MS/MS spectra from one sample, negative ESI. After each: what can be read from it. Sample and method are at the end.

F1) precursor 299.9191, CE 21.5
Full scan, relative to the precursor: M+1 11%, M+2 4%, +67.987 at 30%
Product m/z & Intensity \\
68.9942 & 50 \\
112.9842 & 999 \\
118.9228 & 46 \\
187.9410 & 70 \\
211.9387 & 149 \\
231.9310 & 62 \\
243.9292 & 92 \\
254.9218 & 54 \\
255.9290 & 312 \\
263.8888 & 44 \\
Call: Likely inorganic or metal-containing ion. Eluted at 36.1 min.

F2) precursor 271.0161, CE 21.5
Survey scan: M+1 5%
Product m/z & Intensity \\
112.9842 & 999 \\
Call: Likely inorganic or metal-containing ion. This scan alone may not settle the call. Eluted at 36.1 min.

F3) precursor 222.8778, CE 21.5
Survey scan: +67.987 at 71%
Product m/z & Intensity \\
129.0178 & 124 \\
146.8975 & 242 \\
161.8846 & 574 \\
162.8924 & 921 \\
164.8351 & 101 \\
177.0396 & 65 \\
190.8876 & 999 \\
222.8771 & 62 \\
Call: Likely inorganic or metal-containing ion. Eluted at 36.1 min.

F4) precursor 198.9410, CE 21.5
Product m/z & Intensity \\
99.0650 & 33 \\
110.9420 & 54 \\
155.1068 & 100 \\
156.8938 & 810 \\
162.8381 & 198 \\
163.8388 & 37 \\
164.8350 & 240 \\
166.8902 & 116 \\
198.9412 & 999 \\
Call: Likely inorganic or metal-containing ion. The spectrum may be mixed. Eluted at 36.1 min.

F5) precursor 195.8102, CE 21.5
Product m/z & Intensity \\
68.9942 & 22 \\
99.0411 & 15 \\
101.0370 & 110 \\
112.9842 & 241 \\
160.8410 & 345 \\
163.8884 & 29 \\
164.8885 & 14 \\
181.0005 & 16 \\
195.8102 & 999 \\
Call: Likely inorganic or metal-containing ion. Eluted at 36.1 min.

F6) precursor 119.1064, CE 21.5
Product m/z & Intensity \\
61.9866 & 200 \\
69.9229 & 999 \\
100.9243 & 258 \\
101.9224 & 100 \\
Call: Likely inorganic or metal-containing ion. This scan alone may not settle the call. The spectrum may be mixed. Eluted at 36.1 min.

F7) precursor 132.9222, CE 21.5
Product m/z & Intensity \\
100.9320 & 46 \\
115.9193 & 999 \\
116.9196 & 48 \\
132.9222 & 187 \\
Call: Likely inorganic or metal-containing ion. This scan alone may not settle the call. Eluted at 36.1 min.

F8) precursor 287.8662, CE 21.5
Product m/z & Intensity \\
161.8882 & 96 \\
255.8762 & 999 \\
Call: Likely inorganic or metal-containing ion. This scan alone may not settle the call. Eluted at 36.1 min.

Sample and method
Species: Solanum lycopersicum
Acquired on: Thermo Q Exactive Plus Orbitrap
Method: C30 reversed phase, negative mode
Material: roots
Strain: Moneymaker
Extract: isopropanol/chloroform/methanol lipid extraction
Treatment: hypoxia (48 h waterlogging)
Run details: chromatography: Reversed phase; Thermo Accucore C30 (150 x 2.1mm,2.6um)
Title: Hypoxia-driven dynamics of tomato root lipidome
